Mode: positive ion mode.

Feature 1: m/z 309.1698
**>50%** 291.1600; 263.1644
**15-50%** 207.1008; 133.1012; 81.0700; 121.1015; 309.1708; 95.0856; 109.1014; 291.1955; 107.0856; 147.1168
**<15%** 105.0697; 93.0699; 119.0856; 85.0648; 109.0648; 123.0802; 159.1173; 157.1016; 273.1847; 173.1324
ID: Ion formula C17H25O5+; adduct and structure open. This scan alone may not settle the call. tR 562 s.
Peak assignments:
  81.0700: C6H9+
  85.0648: C5H9O+
  93.0699: C7H9+
  95.0856: C7H11+
  105.0697: C8H9+
  107.0856: C8H11+
  109.0648: C7H9O+
  109.1014: C8H13+
  119.0856: C9H11+ loss of C8H14O5
  123.0802: C8H11O+ loss of C9H14O4
  147.1168: C11H15+ loss of C6H10O5
  157.1016: C12H13+ loss of C5H12O5
  159.1173: C12H15+ loss of C5H10O5
  173.1324: C13H17+ loss of C4H8O5
  207.1008: C12H15O3+ loss of C5H10O2
  263.1644: C16H23O3+ loss of CH2O2
  291.1600: C17H23O4+ loss of H2O
  309.1708: C17H25O5+ precursor

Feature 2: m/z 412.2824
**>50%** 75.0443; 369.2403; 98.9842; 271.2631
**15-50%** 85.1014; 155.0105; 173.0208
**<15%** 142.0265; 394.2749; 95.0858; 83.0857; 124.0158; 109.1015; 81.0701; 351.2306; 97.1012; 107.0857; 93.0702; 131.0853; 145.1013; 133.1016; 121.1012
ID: A weak lead: LPE O-14:0, C19H42NO6P, [M+H]+. tR 589 s.
Peak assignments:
  75.0443: C3H7O2+
  81.0701: C6H9+
  83.0857: C6H11+
  85.1014: C6H13+
  93.0702: C7H9+
  95.0858: C7H11+
  97.1012: C7H13+
  98.9842: H4O4P+
  107.0857: C8H11+
  109.1015: C8H13+
  124.0158: C2H7NO3P+
  131.0853: C10H11+
  142.0265: C2H9NO4P+
  155.0105: C3H8O5P+
  173.0208: C3H10O6P+
  271.2631: C17H35O2+ loss of C2H8NO4P
  351.2306: C17H36O5P+ loss of C2H7NO
  369.2403: C17H38O6P+ loss of C2H5N

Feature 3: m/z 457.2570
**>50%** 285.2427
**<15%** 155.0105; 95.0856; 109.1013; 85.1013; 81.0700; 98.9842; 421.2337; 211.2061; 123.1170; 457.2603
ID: Likely the lipid LPG 14:0 (C20H41O9P, [M+H]+). tR 592 s.
Peak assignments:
  81.0700: C6H9+
  85.1013: C6H13+
  95.0856: C7H11+
  98.9842: H4O4P+
  109.1013: C8H13+
  155.0105: C3H8O5P+
  285.2427: C17H33O3+ loss of C3H9O6P
  421.2337: C20H38O7P+ loss of 2 H2O
  457.2603: C20H42O9P+ precursor

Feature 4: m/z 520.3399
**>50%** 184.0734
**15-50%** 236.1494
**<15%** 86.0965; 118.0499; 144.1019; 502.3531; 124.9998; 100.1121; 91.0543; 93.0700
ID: Likely formula C26H50NO7P ([M+H]+, ion C26H51NO7P+). Class: Glycerophospholipids. tR 599 s.
Peak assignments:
  86.0965: C5H12N+
  100.1121: C6H14N+
  118.0499: C4H8NO3+
  124.9998: C2H6O4P+
  144.1019: C7H14NO2+
  184.0734: C5H15NO4P+

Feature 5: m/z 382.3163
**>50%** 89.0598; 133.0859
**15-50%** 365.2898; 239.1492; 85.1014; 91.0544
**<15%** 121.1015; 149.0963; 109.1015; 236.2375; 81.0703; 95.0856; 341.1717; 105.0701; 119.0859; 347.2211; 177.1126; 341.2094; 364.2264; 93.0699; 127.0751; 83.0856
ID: Likely formula C19H40O6 ([M+NH4]+, ion C19H44NO6+). Class: Organooxygen compounds. This scan alone may not settle the call. tR 604 s.
Peak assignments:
  81.0703: C6H9+
  83.0856: C6H11+
  85.1014: C6H13+
  89.0598: C4H9O2+
  91.0544: C7H7+
  93.0699: C7H9+
  95.0856: C7H11+
  105.0701: C8H9+
  109.1015: C8H13+
  119.0859: C9H11+
  127.0751: C7H11O2+
  149.0963: C10H13O+
  177.1126: C8H17O4+
  236.2375: C16H30N+ loss of C3H14O6
  239.1492: C10H23O6+ loss of C9H21N
  365.2898: C19H41O6+ loss of NH3

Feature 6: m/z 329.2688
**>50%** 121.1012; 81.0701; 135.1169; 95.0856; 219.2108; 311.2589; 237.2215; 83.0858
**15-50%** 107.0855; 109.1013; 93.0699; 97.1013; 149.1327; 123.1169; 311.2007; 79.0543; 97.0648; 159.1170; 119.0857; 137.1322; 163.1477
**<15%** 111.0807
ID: Likely formula C19H36O4 ([M+H]+, ion C19H37O4+). Class: Glycerolipids. tR 610 s.
Peak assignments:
  79.0543: C6H7+
  81.0701: C6H9+
  83.0858: C6H11+
  93.0699: C7H9+
  95.0856: C7H11+
  97.0648: C6H9O+
  97.1013: C7H13+
  107.0855: C8H11+
  109.1013: C8H13+
  111.0807: C7H11O+
  119.0857: C9H11+
  123.1169: C9H15+
  135.1169: C10H15+ loss of C9H22O4
  137.1322: C10H17+ loss of C9H20O4
  149.1327: C11H17+ loss of C8H20O4
  159.1170: C12H15+ loss of C7H22O4
  163.1477: C12H19+ loss of C7H18O4
  219.2108: C16H27+ loss of C3H10O4
  237.2215: C16H29O+ loss of C3H8O3
  311.2589: C19H35O3+ loss of H2O

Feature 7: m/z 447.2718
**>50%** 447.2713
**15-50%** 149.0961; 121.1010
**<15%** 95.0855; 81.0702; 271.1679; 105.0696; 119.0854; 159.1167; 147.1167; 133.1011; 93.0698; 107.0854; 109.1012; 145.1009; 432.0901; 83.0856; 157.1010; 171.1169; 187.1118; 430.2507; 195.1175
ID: Best ion formula, uncertain: C24H40NaO6+. This scan alone may not settle the call. tR 616 s.
Peak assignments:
  81.0702: C6H9+
  83.0856: C6H11+
  93.0698: C7H9+
  95.0855: C7H11+
  105.0696: C8H9+
  107.0854: C8H11+
  109.1012: C8H13+
  119.0854: C9H11+
  147.1167: C11H15+
  149.0961: C10H13O+
  157.1010: C12H13+
  159.1167: C12H15+
  171.1169: C13H15+
  187.1118: C13H15O+
  195.1175: C15H15+
  447.2713: C24H40NaO6+ precursor

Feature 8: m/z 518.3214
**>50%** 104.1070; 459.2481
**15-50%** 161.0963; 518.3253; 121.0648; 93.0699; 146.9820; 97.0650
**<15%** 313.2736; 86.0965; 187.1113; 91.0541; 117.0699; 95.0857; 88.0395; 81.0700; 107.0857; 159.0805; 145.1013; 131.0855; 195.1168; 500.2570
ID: Likely the lipid LPC 16:0 (C24H50NO7P, [M+Na]+). tR 617 s.
Peak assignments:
  81.0700: C6H9+
  86.0965: C5H12N+
  88.0395: C3H6NO2+
  91.0541: C7H7+
  93.0699: C7H9+
  95.0857: C7H11+
  97.0650: C6H9O+
  104.1070: C5H14NO+
  107.0857: C8H11+
  117.0699: C9H9+
  121.0648: C8H9O+
  131.0855: C10H11+
  146.9820: C2H5NaO4P+
  159.0805: C11H11O+
  161.0963: C11H13O+
  187.1113: C13H15O+
  195.1168: C15H15+
  313.2736: C19H37O3+
  459.2481: C21H41NaO7P+ loss of C3H9N
  518.3253: C24H50NNaO7P+ precursor

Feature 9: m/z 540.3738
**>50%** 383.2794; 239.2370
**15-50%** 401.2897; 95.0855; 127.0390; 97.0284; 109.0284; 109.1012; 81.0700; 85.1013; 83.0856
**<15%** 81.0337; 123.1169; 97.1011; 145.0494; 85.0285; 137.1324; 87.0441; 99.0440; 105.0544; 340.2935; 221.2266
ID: Likely formula C26H50O10 ([M+NH4]+, ion C26H54NO10+). tR 624 s.
Peak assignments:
  81.0337: C5H5O+
  81.0700: C6H9+
  83.0856: C6H11+
  85.0285: C4H5O2+
  85.1013: C6H13+
  87.0441: C4H7O2+
  95.0855: C7H11+
  97.0284: C5H5O2+
  97.1011: C7H13+
  99.0440: C5H7O2+
  105.0544: C4H9O3+
  109.0284: C6H5O2+
  109.1012: C8H13+
  123.1169: C9H15+
  127.0390: C6H7O3+
  137.1324: C10H17+
  145.0494: C6H9O4+
  221.2266: C16H29+
  239.2370: C16H31O+

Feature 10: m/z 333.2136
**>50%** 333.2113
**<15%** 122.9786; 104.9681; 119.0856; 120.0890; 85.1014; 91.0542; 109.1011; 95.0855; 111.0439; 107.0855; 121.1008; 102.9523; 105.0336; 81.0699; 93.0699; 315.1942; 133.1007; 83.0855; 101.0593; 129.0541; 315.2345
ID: By mass alone: 119.0856 C9H11+, 111.0439 C6H7O2+, 109.1011 C8H13+, 107.0855 C8H11+, 101.0593 C5H9O2+, 95.0855 C7H11+, 93.0699 C7H9+, 91.0542 C7H7+, 85.1014 C6H13+, 83.0855 C6H11+, 81.0699 C6H9+. Often a marker: 91.0542 (benzyl or tropylium); isomers are possible. tR 628 s.

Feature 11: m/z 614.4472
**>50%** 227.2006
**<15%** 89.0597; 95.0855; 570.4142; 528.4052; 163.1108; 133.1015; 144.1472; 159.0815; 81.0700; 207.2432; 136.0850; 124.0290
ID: [M+NH4]+ of C30H60O11; probably CCCCCCCCCCCC(=O)OCCOCCOCCOCCOCCOCCOCCOCCOCCO or a near isomer. Class: Fatty Acyls. tR 637 s.
Peak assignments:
  89.0597: C4H9O2+
  95.0855: C7H11+
  163.1108: C11H15O+
  227.2006: C14H27O2+
Chance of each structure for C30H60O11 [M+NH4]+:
  CCCCCCCCCCCC(=O)OCCOCCOCCOCCOCCOCCOCCOCCOCCO (75%)
  none of these (25%)

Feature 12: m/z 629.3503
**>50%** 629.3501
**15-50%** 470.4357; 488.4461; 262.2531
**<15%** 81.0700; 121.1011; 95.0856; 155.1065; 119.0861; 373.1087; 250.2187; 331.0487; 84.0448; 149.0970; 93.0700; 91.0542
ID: Ion formula C30H54NaO12+; adduct and structure open. Another ion of the same compound would help confirm this. tR 660 s.

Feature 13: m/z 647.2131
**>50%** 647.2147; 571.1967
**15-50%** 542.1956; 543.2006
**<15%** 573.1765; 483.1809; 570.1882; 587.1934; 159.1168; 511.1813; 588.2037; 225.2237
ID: Likely formula C36H30N4O8 ([M+H]+, ion C36H31N4O8+). Class: Tetrapyrroles and derivatives. tR 668 s.
Peak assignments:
  159.1168: C12H15+
  542.1956: C35H28NO5+ loss of CH3N3O3
  570.1882: C31H28N3O8+ loss of C5H3N
  571.1967: C34H27N4O5+ loss of C2H4O3
  573.1765: C33H25N4O6+ loss of C3H6O2
  587.1934: C34H27N4O6+ loss of C2H4O2
  647.2147: C36H31N4O8+ precursor

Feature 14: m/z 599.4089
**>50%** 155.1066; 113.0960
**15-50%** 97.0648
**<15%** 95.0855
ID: Best ion formula, uncertain: C40H55O4+. tR 675 s.
Peak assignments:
  95.0855: C7H11+
  97.0648: C6H9O+
  113.0960: C7H13O+
  155.1066: C9H15O2+

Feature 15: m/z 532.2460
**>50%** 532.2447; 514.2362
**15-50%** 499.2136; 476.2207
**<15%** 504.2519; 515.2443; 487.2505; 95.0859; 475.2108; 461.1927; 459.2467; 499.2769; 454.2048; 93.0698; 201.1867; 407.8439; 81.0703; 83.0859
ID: Neutral losses: H2O to 514.2362, CO to 504.2519. By mass alone: 95.0859 C7H11+, 93.0698 C7H9+. tR 688 s.

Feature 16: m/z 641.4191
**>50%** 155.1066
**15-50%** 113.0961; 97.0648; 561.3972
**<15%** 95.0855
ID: Tentatively Crassostreaxanthin A acetate, CC(=O)CC1CC(C)C(C)(CC(=O)C(C)=CC=CC(C)=CC=CC=C(C)C=CC=C(C)C#CC2=C(C)CC(OC(C)=O)CC2(C)C)O1 (C42H56O5, [M+H]+). tR 700 s.
Peak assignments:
  95.0855: C7H11+
  97.0648: C6H9O+
  113.0961: C7H13O+
  155.1066: C9H15O2+
Chance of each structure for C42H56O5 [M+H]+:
  Crassostreaxanthin A acetate, CC(=O)CC1CC(C)C(C)(CC(=O)C(C)=CC=CC(C)=CC=CC=C(C)C=CC=C(C)C#CC2=C(C)CC(OC(C)=O)CC2(C)C)O1 (65%)
  none of these (35%)

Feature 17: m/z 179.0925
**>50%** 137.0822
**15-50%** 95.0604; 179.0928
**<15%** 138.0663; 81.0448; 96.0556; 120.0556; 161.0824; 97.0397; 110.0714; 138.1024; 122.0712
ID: Likely formula C8H10N4O ([M+H]+, ion C8H11N4O+). tR 701 s.
Peak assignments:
  81.0448: C4H5N2+ loss of C4H6N2O
  95.0604: C5H7N2+ loss of C3H4N2O
  96.0556: C4H6N3+ loss of C4H5NO
  97.0397: C4H5N2O+ loss of C4H6N2
  110.0714: C5H8N3+ loss of C3H3NO
  120.0556: C6H6N3+ loss of C2H5NO
  137.0822: C6H9N4+ loss of C2H2O
  138.0663: C6H8N3O+ loss of C2H3N
  161.0824: C8H9N4+ loss of H2O
  179.0928: C8H11N4O+ precursor
Chance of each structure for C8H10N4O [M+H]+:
  N-[(Z)-1-pyrazin-2-ylethylideneamino]acetamide, CC(=O)NN=C(C)c1cnccn1 (11%)
  none of these (89%)

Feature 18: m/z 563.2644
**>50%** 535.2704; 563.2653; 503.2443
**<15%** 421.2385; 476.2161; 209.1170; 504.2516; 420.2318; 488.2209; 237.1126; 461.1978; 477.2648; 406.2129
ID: Best ion formula, uncertain: C34H35N4O4+. Class: Tetrapyrroles and derivatives. tR 722 s.
Peak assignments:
  209.1170: C12H17O3+
  420.2318: C30H30NO+ loss of C4H5N3O3
  503.2443: C32H31N4O2+ loss of C2H4O2
  535.2704: C33H35N4O3+ loss of CO
  563.2653: C34H35N4O4+ precursor
Chance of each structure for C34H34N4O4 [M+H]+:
  C=CC1=C(C)c2cc3[nH]c(cc4nc(cc5[nH]c(cc1n2)c(C)c5CCC(=O)O)C(CCOC=O)=C4C)c(C)c3C=C (20%)
  none of these (80%)

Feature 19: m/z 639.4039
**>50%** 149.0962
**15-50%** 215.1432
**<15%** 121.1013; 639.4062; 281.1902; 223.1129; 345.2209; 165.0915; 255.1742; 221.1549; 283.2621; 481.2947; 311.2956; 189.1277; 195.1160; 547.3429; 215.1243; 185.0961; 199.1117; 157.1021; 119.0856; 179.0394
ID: Best ion formula, uncertain: C42H55O5+. tR 749 s.
Peak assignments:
  149.0962: C10H13O+
  165.0915: C10H13O2+
  185.0961: C13H13O+
  189.1277: C13H17O+
  195.1160: C15H15+
  199.1117: C14H15O+
  215.1432: C15H19O+
  255.1742: C18H23O+
  281.1902: C20H25O+
  345.2209: C25H29O+
  481.2947: C30H41O5+ loss of C12H14
  547.3429: C35H47O5+ loss of C7H8
  639.4062: C42H55O5+ precursor

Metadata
Source given for the study: environmental samples
Acquired on: Q Exactive
Sample: material: dissolved organic matter from seawater (PPL extract); latitude and longitude as deposited: 18.50 N, 108.50 W; extract: solid phase extraction (PPL), methanol; method: C18 reverse phase, Q Exactive, positive ESI; setting: Surface
Data set: Lab ETNP 2017 and 2018
